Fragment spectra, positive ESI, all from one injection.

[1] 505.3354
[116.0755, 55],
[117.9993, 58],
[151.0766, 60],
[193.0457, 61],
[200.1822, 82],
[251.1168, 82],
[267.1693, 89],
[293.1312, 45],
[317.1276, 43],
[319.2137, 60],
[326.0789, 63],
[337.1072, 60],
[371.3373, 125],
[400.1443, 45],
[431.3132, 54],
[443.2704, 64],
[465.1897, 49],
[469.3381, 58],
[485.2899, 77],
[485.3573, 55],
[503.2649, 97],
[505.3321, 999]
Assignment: Ion formula probably C24H50NaO9+. This ion alone may not settle the call. Retention time: 264 s.

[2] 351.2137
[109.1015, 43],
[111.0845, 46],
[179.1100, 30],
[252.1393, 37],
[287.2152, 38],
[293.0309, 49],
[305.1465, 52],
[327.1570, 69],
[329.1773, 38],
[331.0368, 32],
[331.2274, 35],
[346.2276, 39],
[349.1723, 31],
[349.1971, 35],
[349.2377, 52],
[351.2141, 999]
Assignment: Ion formula probably C20H31O5+. This scan alone may not settle the call. Retention time: 268 s.

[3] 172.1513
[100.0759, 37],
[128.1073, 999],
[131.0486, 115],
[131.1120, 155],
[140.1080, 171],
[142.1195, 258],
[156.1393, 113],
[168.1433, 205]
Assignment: No confident formula. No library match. Retention time: 279 s.

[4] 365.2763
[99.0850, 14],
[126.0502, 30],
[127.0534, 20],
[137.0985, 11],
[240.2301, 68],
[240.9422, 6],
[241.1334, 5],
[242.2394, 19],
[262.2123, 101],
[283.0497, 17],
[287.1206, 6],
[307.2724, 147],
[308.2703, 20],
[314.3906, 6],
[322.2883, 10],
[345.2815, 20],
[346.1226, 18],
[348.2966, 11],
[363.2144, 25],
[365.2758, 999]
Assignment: [M+Na]+ of C19H38N2O3; a weak lead is Lauramidopropyl betaine, CCCCCCCCCCCC(=O)NCCC[N+](C)(C)CC(=O)[O-] or something close to it. This scan alone may not settle the call. Confidence 0.57. Retention time: 280 s.
Ranked candidates for C19H38N2O3 [M+Na]+: 0.57 Lauramidopropyl betaine, CCCCCCCCCCCC(=O)NCCC[N+](C)(C)CC(=O)[O-] | 0.43 other

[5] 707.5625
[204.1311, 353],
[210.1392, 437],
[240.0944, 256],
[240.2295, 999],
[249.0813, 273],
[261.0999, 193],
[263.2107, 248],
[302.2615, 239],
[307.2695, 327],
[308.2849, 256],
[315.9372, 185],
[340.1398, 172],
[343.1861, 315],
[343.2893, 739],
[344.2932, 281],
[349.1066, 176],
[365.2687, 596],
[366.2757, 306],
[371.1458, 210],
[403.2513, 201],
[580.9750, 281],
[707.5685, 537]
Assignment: Composition C38H76N4NaO6+; not identified further. This scan alone may not settle the call. Confidence 0.96. Retention time: 280 s.
Ranked candidates for C19H38N2O3 [2M+Na]+: 0.30 Lauramidopropyl betaine, CCCCCCCCCCCC(=O)NCCC[N+](C)(C)CC(=O)[O-] | 0.70 other

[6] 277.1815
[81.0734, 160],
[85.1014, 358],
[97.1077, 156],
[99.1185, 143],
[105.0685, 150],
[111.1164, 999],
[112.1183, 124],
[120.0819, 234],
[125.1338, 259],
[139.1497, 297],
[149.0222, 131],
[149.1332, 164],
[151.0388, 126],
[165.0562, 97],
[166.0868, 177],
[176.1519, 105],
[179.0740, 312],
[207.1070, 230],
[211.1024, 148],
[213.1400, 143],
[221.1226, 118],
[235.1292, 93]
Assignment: Fragments with one fitting formula: 149.1332 C11H17+, 111.1164 C8H15+, 85.1014 C6H13+. No confident formula. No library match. Retention time: 280 s.

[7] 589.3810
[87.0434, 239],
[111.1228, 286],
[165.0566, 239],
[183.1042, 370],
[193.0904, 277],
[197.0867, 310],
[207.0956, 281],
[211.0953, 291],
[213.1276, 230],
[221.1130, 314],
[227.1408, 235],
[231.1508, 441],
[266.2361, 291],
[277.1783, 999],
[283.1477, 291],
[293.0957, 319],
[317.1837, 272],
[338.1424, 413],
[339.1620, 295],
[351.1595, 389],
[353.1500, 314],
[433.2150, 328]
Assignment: Composition C28H61O8S2+; not identified further. This scan alone may not settle the call. Some main peaks are unassigned, so the spectrum may be mixed. Retention time: 282 s.

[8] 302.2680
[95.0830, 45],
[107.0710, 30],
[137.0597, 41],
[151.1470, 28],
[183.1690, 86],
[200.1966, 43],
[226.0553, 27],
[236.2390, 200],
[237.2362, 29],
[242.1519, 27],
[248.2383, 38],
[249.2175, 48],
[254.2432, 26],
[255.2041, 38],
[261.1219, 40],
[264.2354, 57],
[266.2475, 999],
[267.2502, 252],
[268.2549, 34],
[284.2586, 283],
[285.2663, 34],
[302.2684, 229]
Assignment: Losses from the precursor: H2O to 284.2586, 2 H2O to 266.2475. Ion formula probably C17H36NO3+. This scan alone may not settle the call. Confidence 0.84. Retention time: 282 s.

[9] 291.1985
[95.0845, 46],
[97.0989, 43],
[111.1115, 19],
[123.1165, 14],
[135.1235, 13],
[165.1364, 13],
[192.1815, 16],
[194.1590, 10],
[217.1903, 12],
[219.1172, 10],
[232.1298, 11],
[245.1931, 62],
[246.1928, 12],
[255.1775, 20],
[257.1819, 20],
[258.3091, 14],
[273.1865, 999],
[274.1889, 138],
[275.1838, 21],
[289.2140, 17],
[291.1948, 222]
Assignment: Losses from the precursor: H2O to 273.1865. Ranked ion formulas (unconfirmed): C15H31O3S+ (45% of fragment height). Top candidate: [M+H]+ of C15H30O3S. Assuming C15H31O3S+: peaks explained: 273.1865 C15H29O2S+, 245.1931 C14H29OS+. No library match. Retention time: 284 s.

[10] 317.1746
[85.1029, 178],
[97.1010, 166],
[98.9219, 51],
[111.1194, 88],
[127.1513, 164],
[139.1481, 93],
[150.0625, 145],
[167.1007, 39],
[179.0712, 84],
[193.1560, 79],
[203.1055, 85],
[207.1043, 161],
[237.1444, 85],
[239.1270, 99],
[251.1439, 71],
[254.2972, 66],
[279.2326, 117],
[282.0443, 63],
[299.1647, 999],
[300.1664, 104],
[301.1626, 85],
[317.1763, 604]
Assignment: Losses from the precursor: H2O to 299.1647. Ion formula probably C14H30NaO4S+. This ion alone may not settle the call. Confidence 0.85. Retention time: 284 s.

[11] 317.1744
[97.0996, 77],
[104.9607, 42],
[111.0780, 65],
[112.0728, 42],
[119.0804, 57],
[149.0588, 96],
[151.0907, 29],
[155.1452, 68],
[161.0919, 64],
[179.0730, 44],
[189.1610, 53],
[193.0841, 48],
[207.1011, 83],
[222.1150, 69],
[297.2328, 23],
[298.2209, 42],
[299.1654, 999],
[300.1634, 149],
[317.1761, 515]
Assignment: Losses from the precursor: H2O to 299.1654. C19H25O4+; most likely C19H24O4 as [M+H]+. No structure assigned. This scan alone may not settle the call. Confidence 0.72. Retention time: 285 s.

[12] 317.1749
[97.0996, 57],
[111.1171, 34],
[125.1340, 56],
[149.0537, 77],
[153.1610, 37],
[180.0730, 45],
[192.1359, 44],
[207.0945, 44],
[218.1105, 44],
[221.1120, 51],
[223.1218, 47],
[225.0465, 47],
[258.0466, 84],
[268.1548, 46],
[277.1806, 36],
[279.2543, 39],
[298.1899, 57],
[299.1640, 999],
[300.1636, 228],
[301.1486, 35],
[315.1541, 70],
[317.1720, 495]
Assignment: Losses from the precursor: H2O to 299.1640. Ion formula probably C14H30NaO4S+. This ion alone may not settle the call. Confidence 0.85. Retention time: 287 s.

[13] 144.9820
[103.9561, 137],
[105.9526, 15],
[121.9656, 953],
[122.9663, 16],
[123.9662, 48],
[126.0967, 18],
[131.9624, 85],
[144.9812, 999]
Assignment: Likely inorganic or metal-containing ion. Confidence 0.80. Retention time: 288 s.

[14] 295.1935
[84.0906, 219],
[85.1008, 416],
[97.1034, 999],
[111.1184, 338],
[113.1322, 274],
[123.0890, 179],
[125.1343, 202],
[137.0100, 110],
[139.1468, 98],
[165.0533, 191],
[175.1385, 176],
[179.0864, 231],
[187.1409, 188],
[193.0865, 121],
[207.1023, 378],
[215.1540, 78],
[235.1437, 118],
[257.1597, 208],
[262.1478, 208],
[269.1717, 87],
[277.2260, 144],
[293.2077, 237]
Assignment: Peaks explained: 139.1468 C10H19+, 113.1322 C8H17+, 85.1008 C6H13+. Ion formula probably C14H31O4S+. Some main peaks are unassigned, so the spectrum may be mixed. Retention time: 288 s.

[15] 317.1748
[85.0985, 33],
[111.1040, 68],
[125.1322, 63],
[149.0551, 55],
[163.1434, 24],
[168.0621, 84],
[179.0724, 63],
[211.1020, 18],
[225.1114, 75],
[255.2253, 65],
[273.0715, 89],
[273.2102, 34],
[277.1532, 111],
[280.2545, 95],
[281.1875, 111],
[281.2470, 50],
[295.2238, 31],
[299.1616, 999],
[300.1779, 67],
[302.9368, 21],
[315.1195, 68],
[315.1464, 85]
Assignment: Composition C19H25O4+; not identified further. This scan alone may not settle the call. Confidence 0.95. Retention time: 288 s.
Ranked candidates for C19H24O4 [M+H]+: 0.24 C=C(C)C1CC(C)=CC1c1c(O)cc(CCC)c(C(=O)O)c1O | 0.76 other

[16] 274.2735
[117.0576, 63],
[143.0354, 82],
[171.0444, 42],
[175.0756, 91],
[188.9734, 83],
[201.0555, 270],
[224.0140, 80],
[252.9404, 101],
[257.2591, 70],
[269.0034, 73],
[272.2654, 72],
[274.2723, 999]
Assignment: Ion formula probably C16H36NO2+. Retention time: 290 s.

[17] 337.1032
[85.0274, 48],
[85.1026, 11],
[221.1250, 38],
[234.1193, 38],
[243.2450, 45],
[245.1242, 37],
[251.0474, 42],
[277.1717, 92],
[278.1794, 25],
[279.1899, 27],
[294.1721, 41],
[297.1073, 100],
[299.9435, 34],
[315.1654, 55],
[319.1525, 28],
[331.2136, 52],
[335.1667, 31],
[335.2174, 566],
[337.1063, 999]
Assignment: Ion formula probably C18H18NaO5+. This ion alone may not settle the call. Retention time: 291 s.

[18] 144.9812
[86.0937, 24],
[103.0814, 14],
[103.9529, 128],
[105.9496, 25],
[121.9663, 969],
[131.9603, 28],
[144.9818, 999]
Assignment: Likely inorganic or metal-containing ion. Confidence 0.80. Retention time: 292 s.

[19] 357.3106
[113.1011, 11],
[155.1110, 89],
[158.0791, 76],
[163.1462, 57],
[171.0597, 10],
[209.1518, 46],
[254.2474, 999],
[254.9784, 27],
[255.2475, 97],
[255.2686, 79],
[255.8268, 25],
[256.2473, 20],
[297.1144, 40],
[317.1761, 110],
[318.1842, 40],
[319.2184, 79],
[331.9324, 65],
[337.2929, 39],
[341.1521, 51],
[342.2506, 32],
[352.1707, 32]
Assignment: Main product ions: 255.2686 C17H35O+, 254.2474 C16H32NO+. C20H41N2O3+; most likely C20H40N2O3 as [M+H]+. No structure assigned. Confidence 0.74. Retention time: 292 s.
Ranked candidates for C20H40N2O3 [M+H]+: 0.18 carboxymethyl-dimethyl-[3-(tridecanoylamino)propyl]azanium, CCCCCCCCCCCCC(=O)NCCC[N+](C)(C)CC(=O)[O-] | 0.05 CCCCCCCCCCCCCC(=O)NCC[N+](C)(C)CC(=O)[O-] (in silico) | 0.77 other

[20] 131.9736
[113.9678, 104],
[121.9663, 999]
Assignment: Reads as iron adduct ion (FeC2H6NO2+). This scan alone may not settle the call. Confidence 0.76. Retention time: 293 s.

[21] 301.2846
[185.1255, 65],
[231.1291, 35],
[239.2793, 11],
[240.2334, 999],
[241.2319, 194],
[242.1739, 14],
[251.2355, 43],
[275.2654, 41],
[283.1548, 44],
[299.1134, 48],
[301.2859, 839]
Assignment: Ion formula probably C17H37N2O2+. Confidence 0.58. Retention time: 294 s.
Ranked candidates for C17H36N2O2 [M+H]+: 0.46 lauramidopropyl dimethylamine oxide, CCCCCCCCCCCC(=O)NCCC[N+](C)(C)[O-] | 0.54 other

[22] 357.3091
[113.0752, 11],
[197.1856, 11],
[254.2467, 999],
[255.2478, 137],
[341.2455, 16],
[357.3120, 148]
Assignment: [M+H]+ of C20H40N2O3; a weak lead is carboxymethyl-dimethyl-[3-(tridecanoylamino)propyl]azanium, CCCCCCCCCCCCC(=O)NCCC[N+](C)(C)CC(=O)[O-] or something close to it. Confidence 0.51. Retention time: 297 s.
Ranked candidates for C20H40N2O3 [M+H]+: 0.51 carboxymethyl-dimethyl-[3-(tridecanoylamino)propyl]azanium, CCCCCCCCCCCCC(=O)NCCC[N+](C)(C)CC(=O)[O-] | 0.49 other

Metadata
Organism: Homo sapiens
Instrument: maXis
Preparation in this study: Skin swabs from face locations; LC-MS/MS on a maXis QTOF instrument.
This injection: treatment: Colgate facial cleanser; time: day 14, 88 hours after use; material: facial skin swab
Dataset: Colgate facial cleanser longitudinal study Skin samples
